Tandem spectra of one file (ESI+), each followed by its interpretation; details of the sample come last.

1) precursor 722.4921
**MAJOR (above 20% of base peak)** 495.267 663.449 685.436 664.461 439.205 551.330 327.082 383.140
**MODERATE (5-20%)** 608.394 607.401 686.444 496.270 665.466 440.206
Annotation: Ion formula probably C44H69NO5P+. tR 574 s.
Fragment ions: m/z 663.449 C42H64O4P+ (loss of C2H5NO); m/z 551.330 C34H48O4P+; m/z 495.267 C30H40O4P+; m/z 439.205 C26H32O4P+

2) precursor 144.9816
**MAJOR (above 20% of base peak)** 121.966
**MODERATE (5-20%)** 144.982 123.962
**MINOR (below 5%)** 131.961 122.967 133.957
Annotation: Reads as inorganic or metal-containing ion. tR 562 s.

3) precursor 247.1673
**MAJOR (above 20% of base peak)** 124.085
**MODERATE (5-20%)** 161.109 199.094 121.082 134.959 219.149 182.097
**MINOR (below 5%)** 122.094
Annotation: Ion formula probably C12H19N6+. A better scan would help confirm this. tR 525 s.
Fragment ions: m/z 124.085 C6H10N3+

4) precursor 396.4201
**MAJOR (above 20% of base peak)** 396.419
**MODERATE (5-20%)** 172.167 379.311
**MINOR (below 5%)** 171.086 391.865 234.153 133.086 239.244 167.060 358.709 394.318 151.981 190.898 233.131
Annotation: Ion formula probably C26H54NO+. A better scan would help confirm this. tR 529 s.

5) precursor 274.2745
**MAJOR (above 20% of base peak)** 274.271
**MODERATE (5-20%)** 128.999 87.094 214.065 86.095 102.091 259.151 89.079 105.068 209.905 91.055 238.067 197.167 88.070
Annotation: Ion formula probably C16H36NO2+. A better scan would help confirm this. tR 511 s.

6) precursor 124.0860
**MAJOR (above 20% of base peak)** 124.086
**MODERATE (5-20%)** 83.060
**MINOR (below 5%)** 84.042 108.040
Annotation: Ion formula probably C6H10N3+. tR 525 s.
Fragment ions: m/z 124.086 C6H10N3+ precursor; m/z 83.060 C4H7N2+ (loss of C2H3N)

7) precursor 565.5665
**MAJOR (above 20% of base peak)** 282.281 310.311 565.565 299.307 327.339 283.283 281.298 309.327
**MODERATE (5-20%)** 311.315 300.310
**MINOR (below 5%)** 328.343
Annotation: Likely N-[2-(hexadecanoylamino)ethyl]octadecanamide, CCCCCCCCCCCCCCCCCC(=O)NCCNC(=O)CCCCCCCCCCCCCCC or a close isomer (C36H72N2O2, [M+H]+). Class: Fatty Acyls. tR 566 s.
Fragment ions: m/z 565.565 C36H73N2O2+ precursor; m/z 327.339 C20H43N2O+; m/z 310.311 C20H40NO+; m/z 309.327 C20H41N2+; m/z 299.307 C18H39N2O+; m/z 282.281 C18H36NO+; m/z 281.298 C18H37N2+
Possible structures for C36H72N2O2 [M+H]+ (probability): N-[2-(hexadecanoylamino)ethyl]octadecanamide, CCCCCCCCCCCCCCCCCC(=O)NCCNC(=O)CCCCCCCCCCCCCCC 0.73; none of these 0.27

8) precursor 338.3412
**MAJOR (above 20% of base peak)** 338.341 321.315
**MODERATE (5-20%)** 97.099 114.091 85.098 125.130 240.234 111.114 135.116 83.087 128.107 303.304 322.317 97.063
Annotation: Composition C22H44NO+; not identified further. A better scan would help confirm this. tR 464 s.

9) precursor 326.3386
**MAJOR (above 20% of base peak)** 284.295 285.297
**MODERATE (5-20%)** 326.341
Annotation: Ion formula probably C21H44NO+. tR 468 s.
Fragment ions: m/z 326.341 C21H44NO+ precursor; m/z 284.295 C18H38NO+ (loss of C3H6)
Possible structures for C21H43NO [M+H]+ (probability): N-propan-2-yloctadecanamide, CCCCCCCCCCCCCCCCCC(=O)NC(C)C 0.08; 16-methyl-N-propan-2-ylheptadecanamide, CC(C)CCCCCCCCCCCCCCC(=O)NC(C)C 0.04; none of these 0.88

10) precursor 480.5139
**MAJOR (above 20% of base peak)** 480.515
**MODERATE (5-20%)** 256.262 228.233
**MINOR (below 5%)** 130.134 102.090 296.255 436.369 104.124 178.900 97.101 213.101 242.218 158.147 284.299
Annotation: Ion formula probably C32H66NO+. tR 562 s.
Fragment ions: m/z 480.515 C32H66NO+ precursor; m/z 256.262 C16H34NO+; m/z 228.233 C14H30NO+; m/z 102.090 C5H12NO+; m/z 97.101 C7H13+
Possible structures for C32H65NO [M+H]+ (probability): N-hexadecylhexadecanamide, CCCCCCCCCCCCCCCCNC(=O)CCCCCCCCCCCCCCC 0.30; N-octadecyltetradecanamide, CCCCCCCCCCCCCCCCCCNC(=O)CCCCCCCCCCCCC 0.27; none of these 0.43

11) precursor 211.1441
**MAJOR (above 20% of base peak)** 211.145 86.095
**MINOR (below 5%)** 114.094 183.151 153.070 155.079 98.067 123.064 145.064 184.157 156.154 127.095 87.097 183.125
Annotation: Ion formula probably C11H19N2O2+. tR 497 s.

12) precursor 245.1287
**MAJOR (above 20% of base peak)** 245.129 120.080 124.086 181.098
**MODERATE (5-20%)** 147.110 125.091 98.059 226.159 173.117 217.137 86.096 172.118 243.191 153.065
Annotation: Ion formula probably C14H17N2O2+. tR 474 s.
Fragment ions: m/z 245.129 C14H17N2O2+ precursor; m/z 181.098 C9H13N2O2+ (loss of C5H4); m/z 153.065 C7H9N2O2+ (loss of C7H8); m/z 120.080 C8H10N+; m/z 98.059 C5H8NO+; m/z 86.096 C5H12N+
Possible structures for C14H16N2O2 [M+H]+ (probability): cyclo(L-Phe-D-Pro), O=C1NC(Cc2ccccc2)C(=O)N2CCCC12 0.35; 3-benzyl-6-propan-2-ylidenepiperazine-2,5-dione, CC(C)=C1NC(=O)C(Cc2ccccc2)NC1=O 0.03; none of these 0.62

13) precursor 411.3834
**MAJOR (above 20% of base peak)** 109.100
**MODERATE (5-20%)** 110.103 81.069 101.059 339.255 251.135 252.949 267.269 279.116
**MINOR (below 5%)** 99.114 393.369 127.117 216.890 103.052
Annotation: Ion C26H51O3+, likely [M+H]+ of C26H50O3; structure open. A better scan would help confirm this. tR 460 s.
Fragment ions: m/z 393.369 C26H49O2+ (loss of H2O); m/z 267.269 C18H35O+; m/z 109.100 C8H13+; m/z 101.059 C5H9O2+; m/z 81.069 C6H9+
Possible structures for C26H50O3 [M+H]+ (probability): 4-(oxolan-2-yl)butan-2-yl octadecanoate, CCCCCCCCCCCCCCCCCC(=O)OC(C)CCC1CCCO1 0.24; octyl (Z,12R)-12-hydroxyoctadec-9-enoate, CCCCCCCCOC(=O)CCCCCCCC=CCC(O)CCCCCC 0.09; none of these 0.67

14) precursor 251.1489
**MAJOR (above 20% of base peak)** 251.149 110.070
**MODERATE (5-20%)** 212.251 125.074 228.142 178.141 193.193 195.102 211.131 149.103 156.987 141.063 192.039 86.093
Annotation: Ion formula probably C12H19N4O2+. A better scan would help confirm this. tR 555 s.

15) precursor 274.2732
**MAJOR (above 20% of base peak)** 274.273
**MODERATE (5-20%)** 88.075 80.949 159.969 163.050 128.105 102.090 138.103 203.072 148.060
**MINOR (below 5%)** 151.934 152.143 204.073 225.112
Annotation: Ion formula probably C16H36NO2+. A better scan would help confirm this. tR 547 s.

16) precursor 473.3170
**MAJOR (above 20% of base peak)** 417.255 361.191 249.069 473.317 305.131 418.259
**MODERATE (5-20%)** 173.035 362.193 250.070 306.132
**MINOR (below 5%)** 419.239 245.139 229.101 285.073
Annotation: Ion C29H46O3P+, likely [M+H]+ of C29H45O3P; structure open. tR 456 s.
Fragment ions: m/z 473.317 C29H46O3P+ precursor; m/z 417.255 C25H38O3P+ (loss of C4H8); m/z 361.191 C21H30O3P+; m/z 305.131 C17H22O3P+; m/z 173.035 C7H10O3P+
Possible structures for C29H45O3P [M+H]+ (probability): CC(C)(C)c1ccc(OP(C)(=O)Oc2ccc(C(C)(C)C)cc2C(C)(C)C)c(C(C)(C)C)c1 0.25; bis(2,4-ditert-butylphenyl) methyl phosphite, COP(Oc1ccc(C(C)(C)C)cc1C(C)(C)C)Oc1ccc(C(C)(C)C)cc1C(C)(C)C 0.14; Cc1cc(C(C)(C)C)c(OP(O)Oc2ccc(C(C)(C)C)cc2C(C)(C)C)c(C(C)(C)C)c1 0.11; none of these 0.50

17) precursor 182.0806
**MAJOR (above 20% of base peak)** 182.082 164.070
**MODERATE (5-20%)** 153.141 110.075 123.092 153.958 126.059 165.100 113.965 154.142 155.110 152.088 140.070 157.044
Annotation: Ion formula probably C9H12NO3+. A better scan would help confirm this. tR 487 s.

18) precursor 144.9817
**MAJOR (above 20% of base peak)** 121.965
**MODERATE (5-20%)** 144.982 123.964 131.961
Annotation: Reads as inorganic or metal-containing ion. tR 527 s.

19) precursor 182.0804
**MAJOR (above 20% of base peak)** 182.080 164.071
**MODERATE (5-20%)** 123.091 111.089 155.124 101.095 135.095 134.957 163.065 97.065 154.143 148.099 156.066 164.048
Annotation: Ion formula probably C9H12NO3+. A better scan would help confirm this. tR 524 s.

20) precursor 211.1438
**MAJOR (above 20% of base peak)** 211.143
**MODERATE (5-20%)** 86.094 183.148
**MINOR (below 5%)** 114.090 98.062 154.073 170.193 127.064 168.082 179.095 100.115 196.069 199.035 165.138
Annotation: Composition C11H19N2O2+; not identified further. tR 553 s.
Fragment ions: m/z 211.143 C11H19N2O2+ precursor; m/z 183.148 C10H19N2O+ (loss of CO); m/z 165.138 C10H17N2+ (loss of CH2O2); m/z 114.090 C6H12NO+ (loss of C5H7NO); m/z 98.062 C5H8NO+

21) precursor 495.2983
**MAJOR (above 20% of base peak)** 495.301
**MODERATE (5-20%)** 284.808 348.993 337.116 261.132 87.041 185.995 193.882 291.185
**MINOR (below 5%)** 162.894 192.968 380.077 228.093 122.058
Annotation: Composition C29H45NaO3P+; not identified further. Another ion of the same compound would help confirm this. tR 457 s.

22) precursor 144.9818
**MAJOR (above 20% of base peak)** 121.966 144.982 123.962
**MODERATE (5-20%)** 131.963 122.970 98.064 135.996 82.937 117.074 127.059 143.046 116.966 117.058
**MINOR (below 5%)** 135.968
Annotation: Reads as inorganic or metal-containing ion. tR 493 s.

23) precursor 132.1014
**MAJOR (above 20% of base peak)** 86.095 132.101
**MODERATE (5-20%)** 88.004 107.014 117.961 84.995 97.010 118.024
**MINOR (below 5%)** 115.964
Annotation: Composition C6H14NO2+; not identified further. tR 498 s.

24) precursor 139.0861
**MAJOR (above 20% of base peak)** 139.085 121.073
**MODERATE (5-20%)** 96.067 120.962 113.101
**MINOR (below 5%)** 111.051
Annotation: Composition C7H11N2O+; not identified further. A better scan would help confirm this. tR 508 s.

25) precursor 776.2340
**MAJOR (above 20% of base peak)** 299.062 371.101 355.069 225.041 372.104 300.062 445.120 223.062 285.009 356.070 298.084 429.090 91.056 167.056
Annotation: Reads as siloxane background ion. A better scan would help confirm this. tR 504 s.

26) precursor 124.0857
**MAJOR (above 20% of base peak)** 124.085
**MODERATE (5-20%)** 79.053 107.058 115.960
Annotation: Ion formula probably C6H10N3+. A better scan would help confirm this. tR 480 s.

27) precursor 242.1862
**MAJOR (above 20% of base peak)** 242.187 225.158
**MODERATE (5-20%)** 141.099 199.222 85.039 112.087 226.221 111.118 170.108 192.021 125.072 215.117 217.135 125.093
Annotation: Ion formula probably C12H24N3O2+. A better scan would help confirm this. tR 540 s.

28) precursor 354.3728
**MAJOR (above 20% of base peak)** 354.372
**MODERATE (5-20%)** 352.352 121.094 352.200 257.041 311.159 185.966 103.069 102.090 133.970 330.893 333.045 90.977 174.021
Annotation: Composition C23H48NO+; not identified further. A better scan would help confirm this. tR 493 s.

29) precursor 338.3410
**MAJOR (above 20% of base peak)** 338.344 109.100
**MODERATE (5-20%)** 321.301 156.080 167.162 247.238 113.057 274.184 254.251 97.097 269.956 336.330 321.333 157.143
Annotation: Composition C22H44NO+; not identified further. A better scan would help confirm this. tR 529 s.

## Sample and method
Source: Escherichia coli
Acquired on: maXis 4G
Extract: solid-phase extraction, methanol eluate
Material: culture supernatant
Medium: tryptic soy broth
Study: AMG Bloom Attack
Accession: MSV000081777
